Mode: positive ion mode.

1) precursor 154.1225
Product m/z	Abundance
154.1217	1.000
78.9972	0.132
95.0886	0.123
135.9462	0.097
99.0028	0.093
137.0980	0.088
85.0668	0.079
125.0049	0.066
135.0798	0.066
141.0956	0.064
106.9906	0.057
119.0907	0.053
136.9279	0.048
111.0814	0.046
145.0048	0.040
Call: Best ion formula, uncertain: C9H16NO+. tR 82 s.

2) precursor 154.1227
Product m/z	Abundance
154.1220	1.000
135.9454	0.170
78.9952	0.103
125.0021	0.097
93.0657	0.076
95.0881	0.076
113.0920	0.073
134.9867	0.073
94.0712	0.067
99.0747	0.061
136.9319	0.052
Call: Best ion formula, uncertain: C9H16NO+. tR 119 s.

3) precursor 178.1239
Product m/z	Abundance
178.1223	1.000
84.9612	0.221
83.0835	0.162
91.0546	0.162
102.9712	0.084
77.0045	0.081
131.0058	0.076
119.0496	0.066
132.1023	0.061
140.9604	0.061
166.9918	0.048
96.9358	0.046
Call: Precursor loses C3H9N to 119.0496. Fragments with one fitting formula: 91.0546 C7H7+. Often a marker: 91.0546 (benzyl or tropylium); isomers are possible. tR 123 s.

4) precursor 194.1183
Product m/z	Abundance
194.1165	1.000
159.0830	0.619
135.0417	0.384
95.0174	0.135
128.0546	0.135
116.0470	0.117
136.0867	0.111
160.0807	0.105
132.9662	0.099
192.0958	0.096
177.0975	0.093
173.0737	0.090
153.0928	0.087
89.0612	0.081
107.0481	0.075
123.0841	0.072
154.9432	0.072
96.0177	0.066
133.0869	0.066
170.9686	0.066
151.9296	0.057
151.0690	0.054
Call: Best ion formula, uncertain: C11H16NO2+. A better scan would help confirm this. tR 140 s.

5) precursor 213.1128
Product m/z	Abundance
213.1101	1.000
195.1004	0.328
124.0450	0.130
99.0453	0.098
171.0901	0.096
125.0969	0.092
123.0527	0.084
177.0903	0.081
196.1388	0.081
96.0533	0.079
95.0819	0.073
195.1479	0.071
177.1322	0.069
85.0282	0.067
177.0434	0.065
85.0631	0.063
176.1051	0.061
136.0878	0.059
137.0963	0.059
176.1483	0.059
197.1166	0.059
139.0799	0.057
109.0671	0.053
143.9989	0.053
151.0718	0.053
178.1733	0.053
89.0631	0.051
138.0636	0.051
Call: Best ion formula, uncertain: C11H17O4+. tR 148 s.

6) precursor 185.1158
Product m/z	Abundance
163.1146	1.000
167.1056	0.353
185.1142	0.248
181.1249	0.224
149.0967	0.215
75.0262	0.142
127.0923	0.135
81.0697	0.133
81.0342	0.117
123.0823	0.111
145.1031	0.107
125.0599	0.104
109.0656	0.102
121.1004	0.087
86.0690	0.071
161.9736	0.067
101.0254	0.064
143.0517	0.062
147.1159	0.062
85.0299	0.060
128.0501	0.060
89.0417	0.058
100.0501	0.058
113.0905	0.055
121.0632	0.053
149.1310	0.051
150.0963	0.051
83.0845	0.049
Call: Best ion formula, uncertain: C10H17O3+. This spectrum alone may not be enough to confirm it. Some main peaks are unassigned, so the spectrum may be mixed. tR 148 s.

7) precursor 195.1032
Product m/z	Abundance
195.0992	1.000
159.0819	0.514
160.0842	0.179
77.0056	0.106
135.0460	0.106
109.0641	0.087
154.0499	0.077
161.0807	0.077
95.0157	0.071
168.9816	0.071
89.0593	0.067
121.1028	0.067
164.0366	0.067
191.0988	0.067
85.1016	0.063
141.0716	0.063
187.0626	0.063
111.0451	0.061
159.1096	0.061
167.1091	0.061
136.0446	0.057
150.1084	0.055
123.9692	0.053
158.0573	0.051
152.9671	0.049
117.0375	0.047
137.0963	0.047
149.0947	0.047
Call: Precursor loses CO to 167.1091, 2 H2O to 159.0819, 3 H2O to 141.0716, C2H2O3 to 121.1028. Fragments with one fitting formula: 137.0963 C9H13O+, 89.0593 C4H9O2+, 85.1016 C6H13+. tR 151 s.

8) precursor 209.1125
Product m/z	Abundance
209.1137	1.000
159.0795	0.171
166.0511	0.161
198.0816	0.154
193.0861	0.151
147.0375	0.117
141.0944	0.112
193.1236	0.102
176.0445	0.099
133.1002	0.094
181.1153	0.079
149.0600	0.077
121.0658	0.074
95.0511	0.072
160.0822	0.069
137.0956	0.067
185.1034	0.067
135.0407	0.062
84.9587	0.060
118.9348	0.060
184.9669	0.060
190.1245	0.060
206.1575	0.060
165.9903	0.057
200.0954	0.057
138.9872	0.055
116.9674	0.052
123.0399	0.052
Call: No confident match or formula. tR 151 s.

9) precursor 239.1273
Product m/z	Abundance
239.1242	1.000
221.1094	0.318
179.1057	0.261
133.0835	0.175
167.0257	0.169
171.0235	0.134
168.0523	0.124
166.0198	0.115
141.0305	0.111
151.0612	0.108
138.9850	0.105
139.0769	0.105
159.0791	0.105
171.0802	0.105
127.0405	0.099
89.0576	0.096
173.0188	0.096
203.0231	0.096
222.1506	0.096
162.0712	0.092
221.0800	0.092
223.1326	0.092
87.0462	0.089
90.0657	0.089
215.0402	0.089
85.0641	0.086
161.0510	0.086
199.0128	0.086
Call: Precursor loses C2H4O2 to 179.1057. tR 152 s.

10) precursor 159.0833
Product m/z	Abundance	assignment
159.0833	1.000	C8H15OS+ (precursor)
131.0518	0.213	C6H11OS+
149.0608	0.116
95.0158	0.085
77.0051	0.082	C2H5OS+
125.0045	0.032
117.0362	0.019	C5H9OS+
132.0542	0.013
83.0855	0.012	C6H11+
106.9938	0.011
141.0879	0.010
146.0644	0.009
81.0678	0.009
95.0826	0.009
140.1165	0.009
Call: Best ion formula, uncertain: C8H15OS+. This spectrum alone may not be enough to confirm it. tR 160 s.

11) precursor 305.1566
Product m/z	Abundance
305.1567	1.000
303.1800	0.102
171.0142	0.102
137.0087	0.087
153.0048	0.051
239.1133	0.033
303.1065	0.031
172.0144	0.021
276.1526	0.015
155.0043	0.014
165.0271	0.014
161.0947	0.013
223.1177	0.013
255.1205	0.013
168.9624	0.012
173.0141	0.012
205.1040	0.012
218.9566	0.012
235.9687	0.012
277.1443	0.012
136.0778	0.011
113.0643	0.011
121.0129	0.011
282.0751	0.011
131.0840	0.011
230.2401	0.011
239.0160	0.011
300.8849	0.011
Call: Best ion formula, uncertain: C12H26NaO7+. This ion alone may not settle the call. tR 161 s.

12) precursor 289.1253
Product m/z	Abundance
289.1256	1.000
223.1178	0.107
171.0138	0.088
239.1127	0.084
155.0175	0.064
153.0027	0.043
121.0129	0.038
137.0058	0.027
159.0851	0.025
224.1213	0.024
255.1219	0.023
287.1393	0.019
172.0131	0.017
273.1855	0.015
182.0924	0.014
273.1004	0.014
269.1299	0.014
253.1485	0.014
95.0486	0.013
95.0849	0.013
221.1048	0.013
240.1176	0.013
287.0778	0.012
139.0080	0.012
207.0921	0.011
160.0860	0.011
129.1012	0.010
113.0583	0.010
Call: Precursor loses HCl to 253.1485. Fragments with one fitting formula: 95.0849 C7H11+. tR 164 s.

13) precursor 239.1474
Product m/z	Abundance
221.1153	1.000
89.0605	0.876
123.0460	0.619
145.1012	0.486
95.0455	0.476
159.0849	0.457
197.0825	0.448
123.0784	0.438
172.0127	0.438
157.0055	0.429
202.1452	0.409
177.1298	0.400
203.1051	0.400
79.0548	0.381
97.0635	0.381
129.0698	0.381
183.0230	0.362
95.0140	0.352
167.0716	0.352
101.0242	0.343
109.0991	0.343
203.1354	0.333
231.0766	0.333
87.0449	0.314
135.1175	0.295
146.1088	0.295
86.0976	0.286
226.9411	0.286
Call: Fragments with one fitting formula: 135.1175 C10H15+, 79.0548 C6H7+. tR 164 s.

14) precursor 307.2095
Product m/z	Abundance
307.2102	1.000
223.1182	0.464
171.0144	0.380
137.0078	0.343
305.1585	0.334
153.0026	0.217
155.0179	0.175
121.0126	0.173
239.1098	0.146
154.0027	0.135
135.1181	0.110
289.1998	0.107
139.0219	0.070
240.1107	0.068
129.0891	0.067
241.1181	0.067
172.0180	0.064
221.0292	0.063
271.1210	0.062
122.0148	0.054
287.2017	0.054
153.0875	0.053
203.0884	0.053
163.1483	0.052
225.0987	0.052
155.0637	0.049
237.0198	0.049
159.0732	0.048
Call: Precursor loses H2O to 289.1998, HF to 287.2017. Fragments with one fitting formula: 163.1483 C12H19+. tR 167 s.

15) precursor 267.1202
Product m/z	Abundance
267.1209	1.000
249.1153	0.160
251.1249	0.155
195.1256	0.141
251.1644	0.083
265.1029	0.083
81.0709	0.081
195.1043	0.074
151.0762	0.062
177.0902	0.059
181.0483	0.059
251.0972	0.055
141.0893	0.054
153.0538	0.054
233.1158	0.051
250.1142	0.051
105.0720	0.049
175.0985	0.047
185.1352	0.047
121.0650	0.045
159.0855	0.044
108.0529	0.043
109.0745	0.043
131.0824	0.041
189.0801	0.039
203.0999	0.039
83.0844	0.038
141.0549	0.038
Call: The ion is C12H20NaO5+. This ion alone may not settle the call. tR 170 s.

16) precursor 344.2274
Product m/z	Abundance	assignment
327.2007	1.000	C14H31O8+
133.0843	0.289
89.0593	0.253	C4H9O2+
177.1096	0.107
344.2229	0.096
328.2008	0.089
283.1808	0.057
200.0953	0.054
87.0424	0.045
Call: Tentatively heptaethylene glycol, OCCOCCOCCOCCOCCOCCOCCO or a related isomer (C14H30O8, [M+NH4]+). This ion alone may not settle the call. tR 171 s.

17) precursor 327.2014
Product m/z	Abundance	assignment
89.0589	1.000	C4H9O2+ (*CCOCCO)
133.0851	0.609	C6H13O3+ (*CCOCCOCCO)
327.2001	0.548	C14H31O8+ (precursor)
177.1125	0.518	C8H17O4+ (*CCOCCOCCOCCO)
239.1455	0.139
283.1726	0.119
325.1597	0.115
195.0700	0.112
90.0617	0.100
307.1173	0.087
258.0291	0.085
163.0772	0.080
325.1211	0.078
179.0760	0.075
284.1859	0.075
155.0898	0.071
135.0837	0.070
143.0563	0.070
187.1136	0.068
275.1163	0.065
240.1461	0.063
292.1420	0.063
239.0891	0.061
249.1478	0.061
309.0656	0.061
183.1112	0.059
228.1226	0.059
241.0827	0.059
Call: [M+H]+ of C14H30O8, probably heptaethylene glycol, OCCOCCOCCOCCOCCOCCOCCO. Likely class: Organooxygen compounds. tR 171 s.
Candidates for C14H30O8 [M+H]+, with the chance of each: heptaethylene glycol, OCCOCCOCCOCCOCCOCCOCCO, p=84%; none of these, p=16%

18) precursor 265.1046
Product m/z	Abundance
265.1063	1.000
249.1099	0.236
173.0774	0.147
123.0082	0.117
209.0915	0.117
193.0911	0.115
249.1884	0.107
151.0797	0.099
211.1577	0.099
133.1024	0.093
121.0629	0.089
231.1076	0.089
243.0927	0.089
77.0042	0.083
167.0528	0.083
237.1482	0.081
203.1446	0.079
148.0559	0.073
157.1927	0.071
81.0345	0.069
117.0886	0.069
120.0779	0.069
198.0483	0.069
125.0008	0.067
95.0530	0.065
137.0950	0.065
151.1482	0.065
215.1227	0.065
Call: No confident match or formula. tR 171 s.

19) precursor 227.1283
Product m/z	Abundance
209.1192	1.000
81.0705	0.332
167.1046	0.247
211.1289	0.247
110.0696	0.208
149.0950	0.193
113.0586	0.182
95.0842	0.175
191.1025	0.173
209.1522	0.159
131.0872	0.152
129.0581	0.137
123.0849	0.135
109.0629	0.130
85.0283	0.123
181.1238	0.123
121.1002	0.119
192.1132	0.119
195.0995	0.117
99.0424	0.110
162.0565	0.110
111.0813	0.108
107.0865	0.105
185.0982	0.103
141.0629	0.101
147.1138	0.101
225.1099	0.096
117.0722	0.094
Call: Precursor loses C6H10O4 to 81.0705. Fragments with one fitting formula: 121.1002 C9H13+, 85.0283 C4H5O2+, 81.0705 C6H9+. tR 173 s.

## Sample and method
Instrument: maXis
Study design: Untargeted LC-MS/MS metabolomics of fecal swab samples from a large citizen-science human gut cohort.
Sample metadata: run type: blank
Project: AmericanGut3K dataset
Tags: Fecal
